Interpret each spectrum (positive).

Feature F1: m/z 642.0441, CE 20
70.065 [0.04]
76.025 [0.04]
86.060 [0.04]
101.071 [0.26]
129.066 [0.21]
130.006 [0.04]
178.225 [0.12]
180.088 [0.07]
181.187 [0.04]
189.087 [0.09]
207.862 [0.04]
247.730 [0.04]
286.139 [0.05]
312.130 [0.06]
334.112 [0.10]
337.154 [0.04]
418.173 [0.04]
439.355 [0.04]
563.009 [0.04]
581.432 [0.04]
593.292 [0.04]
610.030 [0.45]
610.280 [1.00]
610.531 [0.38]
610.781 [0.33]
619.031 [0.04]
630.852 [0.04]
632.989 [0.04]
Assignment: Small ions: 129.066 C5H9N2O2+, 101.071 C4H9N2O+.

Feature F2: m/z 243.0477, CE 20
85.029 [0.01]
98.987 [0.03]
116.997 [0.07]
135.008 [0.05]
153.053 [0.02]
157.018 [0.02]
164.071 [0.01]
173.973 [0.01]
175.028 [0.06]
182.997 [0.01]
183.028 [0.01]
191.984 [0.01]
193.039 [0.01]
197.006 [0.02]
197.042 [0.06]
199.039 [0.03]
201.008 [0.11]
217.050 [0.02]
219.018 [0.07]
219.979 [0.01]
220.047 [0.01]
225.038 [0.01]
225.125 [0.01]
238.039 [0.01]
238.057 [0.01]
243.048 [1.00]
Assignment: Ion formula probably C8H12NaO7+.

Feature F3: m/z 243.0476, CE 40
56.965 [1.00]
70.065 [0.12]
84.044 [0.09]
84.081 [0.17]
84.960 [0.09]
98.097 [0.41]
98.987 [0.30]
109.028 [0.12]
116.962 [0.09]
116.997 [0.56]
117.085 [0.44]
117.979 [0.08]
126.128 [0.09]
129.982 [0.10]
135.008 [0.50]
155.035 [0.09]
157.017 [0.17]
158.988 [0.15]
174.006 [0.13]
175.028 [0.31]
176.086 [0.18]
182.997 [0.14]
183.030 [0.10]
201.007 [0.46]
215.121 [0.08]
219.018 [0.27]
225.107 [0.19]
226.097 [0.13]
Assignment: Small ions: 84.044 C4H6NO+.

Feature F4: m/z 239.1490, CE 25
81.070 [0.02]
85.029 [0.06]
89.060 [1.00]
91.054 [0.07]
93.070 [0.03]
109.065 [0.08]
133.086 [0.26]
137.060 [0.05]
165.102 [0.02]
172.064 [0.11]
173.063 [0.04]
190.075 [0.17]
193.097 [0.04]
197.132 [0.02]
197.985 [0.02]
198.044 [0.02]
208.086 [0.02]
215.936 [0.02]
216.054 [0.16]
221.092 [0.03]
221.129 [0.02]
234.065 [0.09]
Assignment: Tentatively pentaethylene glycol, OCCOCCOCCOCCOCCO or a related isomer (C10H22O6, [M+H]+).
Assigned peaks: 85.029 C4H5O2+ loss of C6H18O4; 89.060 C4H9O2+ loss of C6H14O4; 91.054 C7H7+ loss of C3H16O6; 109.065 C7H9O+ loss of C3H14O5; 133.086 C6H13O3+ loss of C4H10O3; 137.060 C8H9O2+ loss of C2H14O4
Structure candidates for C10H22O6 [M+H]+, most likely first: pentaethylene glycol, OCCOCCOCCOCCOCCO: 43%; something else: 57%

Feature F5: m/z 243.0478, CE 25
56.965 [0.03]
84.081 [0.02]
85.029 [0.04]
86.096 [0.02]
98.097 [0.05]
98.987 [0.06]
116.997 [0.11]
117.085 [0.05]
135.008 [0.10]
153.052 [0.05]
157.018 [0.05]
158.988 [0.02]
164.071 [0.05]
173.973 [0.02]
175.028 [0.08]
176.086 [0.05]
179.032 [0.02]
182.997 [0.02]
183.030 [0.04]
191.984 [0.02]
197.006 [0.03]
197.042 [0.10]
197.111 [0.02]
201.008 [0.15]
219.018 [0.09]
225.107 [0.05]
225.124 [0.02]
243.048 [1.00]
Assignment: Neutral losses: CH2O2 to 197.042, C2H6O to 197.006, CH2O2 + H2O to 179.032. Small ions: 85.029 C4H5O2+.

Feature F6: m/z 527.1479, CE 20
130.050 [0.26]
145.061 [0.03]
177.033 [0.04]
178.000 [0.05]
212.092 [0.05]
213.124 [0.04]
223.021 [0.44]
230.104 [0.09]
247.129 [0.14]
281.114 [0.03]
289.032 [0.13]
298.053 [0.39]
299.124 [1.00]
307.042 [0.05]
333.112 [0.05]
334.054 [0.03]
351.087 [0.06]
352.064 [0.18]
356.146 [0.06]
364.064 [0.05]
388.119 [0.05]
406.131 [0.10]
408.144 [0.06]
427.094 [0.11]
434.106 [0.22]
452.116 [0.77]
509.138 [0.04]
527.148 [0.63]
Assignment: Neutral losses: C2H5NO2 to 452.116. Small ions: 130.050 C5H8NO3+.

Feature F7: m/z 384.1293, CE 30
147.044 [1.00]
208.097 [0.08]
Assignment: Ion formula probably C17H22NO9+.
Assigned peaks: 147.044 C9H7O2+; 208.097 C11H14NO3+ loss of C6H8O6

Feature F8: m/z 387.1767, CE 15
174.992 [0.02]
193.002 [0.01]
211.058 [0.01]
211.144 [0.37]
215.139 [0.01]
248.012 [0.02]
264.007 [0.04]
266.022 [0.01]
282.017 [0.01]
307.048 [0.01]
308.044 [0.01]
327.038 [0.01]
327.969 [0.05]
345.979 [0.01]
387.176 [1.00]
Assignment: Neutral losses: C6H8O6 to 211.144. Candidate ion formulas, none certain: C17H27N2O8+ 0.13.

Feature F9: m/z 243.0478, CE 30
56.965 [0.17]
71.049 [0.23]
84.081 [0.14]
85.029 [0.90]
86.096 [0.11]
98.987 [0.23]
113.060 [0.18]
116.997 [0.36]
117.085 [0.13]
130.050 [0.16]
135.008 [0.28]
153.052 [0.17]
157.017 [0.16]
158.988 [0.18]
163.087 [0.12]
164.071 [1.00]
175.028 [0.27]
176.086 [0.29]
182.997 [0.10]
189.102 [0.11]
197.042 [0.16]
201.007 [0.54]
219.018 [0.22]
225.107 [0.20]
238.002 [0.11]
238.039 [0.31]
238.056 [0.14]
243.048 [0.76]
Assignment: Neutral losses: CH2O2 to 197.042. Small ions: 113.060 C6H9O2+, 85.029 C4H5O2+, 71.049 C4H7O+.

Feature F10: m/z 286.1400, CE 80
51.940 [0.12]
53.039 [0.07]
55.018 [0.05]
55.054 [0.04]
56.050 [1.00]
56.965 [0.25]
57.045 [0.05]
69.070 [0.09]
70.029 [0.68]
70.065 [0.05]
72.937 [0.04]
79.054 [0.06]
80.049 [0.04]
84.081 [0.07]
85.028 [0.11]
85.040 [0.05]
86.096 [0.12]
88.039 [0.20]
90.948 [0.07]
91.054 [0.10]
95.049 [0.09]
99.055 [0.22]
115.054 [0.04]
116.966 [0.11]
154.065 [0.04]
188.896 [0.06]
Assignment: Ion formula probably C12H20N3O5+.
Assigned peaks: 53.039 C4H5+; 55.018 C3H3O+; 56.050 C3H6N+; 57.045 C2H5N2+; 69.070 C5H9+; 70.029 C3H4NO+; 70.065 C4H8N+; 79.054 C6H7+; 80.049 C5H6N+; 84.081 C5H10N+; 85.028 C4H5O2+; 85.040 C3H5N2O+; 86.096 C5H12N+; 88.039 C3H6NO2+ loss of C9H14N2O3; 91.054 C7H7+ loss of C5H13N3O5; 95.049 C6H7O+ loss of C6H13N3O4; 99.055 C4H7N2O+ loss of C8H13NO4

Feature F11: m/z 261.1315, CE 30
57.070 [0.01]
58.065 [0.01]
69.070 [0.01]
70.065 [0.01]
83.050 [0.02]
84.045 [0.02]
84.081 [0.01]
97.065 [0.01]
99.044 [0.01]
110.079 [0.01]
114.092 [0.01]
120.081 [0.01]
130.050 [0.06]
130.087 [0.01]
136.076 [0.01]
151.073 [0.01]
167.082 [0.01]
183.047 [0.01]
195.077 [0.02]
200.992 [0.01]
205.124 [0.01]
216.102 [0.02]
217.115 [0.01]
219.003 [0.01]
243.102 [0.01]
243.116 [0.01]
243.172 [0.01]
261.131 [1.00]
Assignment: Small ions: 167.082 C8H11N2O2+, 136.076 C8H10NO+, 130.087 C6H12NO2+, 120.081 C8H10N+, 114.092 C6H12NO+, 99.044 C5H7O2+, 97.065 C6H9O+, 84.081 C5H10N+, 84.045 C4H6NO+, 83.050 C5H7O+, 70.065 C4H8N+, 69.070 C5H9+, 58.065 C3H8N+, 57.070 C4H9+.

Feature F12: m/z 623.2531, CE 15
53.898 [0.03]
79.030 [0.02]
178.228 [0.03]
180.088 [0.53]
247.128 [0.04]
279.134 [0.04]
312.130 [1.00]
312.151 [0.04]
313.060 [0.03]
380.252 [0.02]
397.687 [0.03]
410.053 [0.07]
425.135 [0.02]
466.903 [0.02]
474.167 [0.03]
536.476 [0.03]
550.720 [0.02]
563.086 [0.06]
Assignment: Ion formula C24H35N10O10+; adduct and structure open. This scan alone may not settle the call.
Assigned peaks: 279.134 C14H19N2O4+

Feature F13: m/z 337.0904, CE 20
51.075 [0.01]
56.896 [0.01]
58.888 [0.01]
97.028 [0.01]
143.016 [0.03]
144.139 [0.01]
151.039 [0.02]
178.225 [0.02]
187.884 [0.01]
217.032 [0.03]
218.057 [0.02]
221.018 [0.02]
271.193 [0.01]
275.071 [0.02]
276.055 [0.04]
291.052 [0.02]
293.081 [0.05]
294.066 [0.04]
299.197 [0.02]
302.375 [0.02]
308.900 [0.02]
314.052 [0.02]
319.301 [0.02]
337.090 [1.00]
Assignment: Ion formula C14H18NaO8+; adduct and structure open. This scan alone may not settle the call.

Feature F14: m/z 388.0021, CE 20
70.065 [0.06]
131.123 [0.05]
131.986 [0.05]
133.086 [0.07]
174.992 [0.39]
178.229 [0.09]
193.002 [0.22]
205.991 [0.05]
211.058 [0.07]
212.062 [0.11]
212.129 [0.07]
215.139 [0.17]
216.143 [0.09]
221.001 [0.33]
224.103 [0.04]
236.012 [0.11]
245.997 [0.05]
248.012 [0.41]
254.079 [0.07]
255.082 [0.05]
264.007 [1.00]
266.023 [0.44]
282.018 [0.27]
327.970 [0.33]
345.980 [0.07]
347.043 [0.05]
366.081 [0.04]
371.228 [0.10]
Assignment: Probably not a sample metabolite as such: iron adduct ion, FeC18H10N3O4+. This scan alone may not settle the call.

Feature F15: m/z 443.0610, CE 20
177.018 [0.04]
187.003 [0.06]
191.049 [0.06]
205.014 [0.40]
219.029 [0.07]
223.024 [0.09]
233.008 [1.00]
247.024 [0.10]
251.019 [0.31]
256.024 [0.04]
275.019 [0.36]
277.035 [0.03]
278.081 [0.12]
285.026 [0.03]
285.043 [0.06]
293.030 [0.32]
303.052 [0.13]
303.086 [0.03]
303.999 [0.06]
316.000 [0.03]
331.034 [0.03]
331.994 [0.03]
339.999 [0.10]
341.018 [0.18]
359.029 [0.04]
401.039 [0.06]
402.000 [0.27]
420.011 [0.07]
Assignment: Ion formula probably C21H15O11+. This scan alone may not settle the call.
Assigned peaks: 219.029 C11H7O5+; 223.024 C10H7O6+; 247.024 C12H7O6+ loss of C9H8O5; 251.019 C11H7O7+ loss of C10H8O4; 275.019 C13H7O7+ loss of C8H8O4; 293.030 C13H9O8+ loss of C8H6O3

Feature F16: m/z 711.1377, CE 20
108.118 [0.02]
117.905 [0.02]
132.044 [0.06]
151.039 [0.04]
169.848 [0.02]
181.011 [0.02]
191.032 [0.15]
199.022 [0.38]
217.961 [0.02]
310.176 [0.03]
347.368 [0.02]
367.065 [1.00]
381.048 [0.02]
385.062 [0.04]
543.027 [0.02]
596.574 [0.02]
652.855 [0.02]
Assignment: Ion formula probably C28H32NaO20+.
Assigned peaks: 151.039 C8H7O3+; 191.032 C8H8NaO4+; 199.022 C6H8NaO6+; 367.065 C14H16NaO10+

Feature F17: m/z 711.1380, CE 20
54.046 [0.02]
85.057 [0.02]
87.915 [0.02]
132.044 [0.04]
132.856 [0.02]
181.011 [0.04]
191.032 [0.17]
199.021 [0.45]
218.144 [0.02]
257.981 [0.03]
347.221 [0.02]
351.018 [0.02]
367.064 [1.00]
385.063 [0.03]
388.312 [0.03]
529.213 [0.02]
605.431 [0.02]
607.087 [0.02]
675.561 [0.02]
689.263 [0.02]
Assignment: Ion formula probably C28H32NaO20+.
Assigned peaks: 191.032 C8H8NaO4+; 199.021 C6H8NaO6+; 367.064 C14H16NaO10+

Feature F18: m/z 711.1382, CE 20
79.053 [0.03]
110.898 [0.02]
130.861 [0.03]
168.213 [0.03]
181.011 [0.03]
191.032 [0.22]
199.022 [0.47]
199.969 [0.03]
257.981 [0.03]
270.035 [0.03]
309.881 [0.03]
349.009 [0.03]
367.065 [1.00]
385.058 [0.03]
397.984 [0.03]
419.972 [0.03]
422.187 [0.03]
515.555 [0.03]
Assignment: Ion formula probably C28H32NaO20+.
Assigned peaks: 191.032 C8H8NaO4+; 199.022 C6H8NaO6+; 367.065 C14H16NaO10+

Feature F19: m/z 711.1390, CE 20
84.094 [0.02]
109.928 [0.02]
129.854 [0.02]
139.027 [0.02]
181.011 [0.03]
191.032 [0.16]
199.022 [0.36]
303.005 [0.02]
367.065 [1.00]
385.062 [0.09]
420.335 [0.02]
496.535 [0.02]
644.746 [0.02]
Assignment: Ion formula probably C28H32NaO20+.
Assigned peaks: 191.032 C8H8NaO4+; 199.022 C6H8NaO6+; 367.065 C14H16NaO10+; 385.062 C12H17O14+

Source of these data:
Organism listed for the study: Homo sapiens
Project: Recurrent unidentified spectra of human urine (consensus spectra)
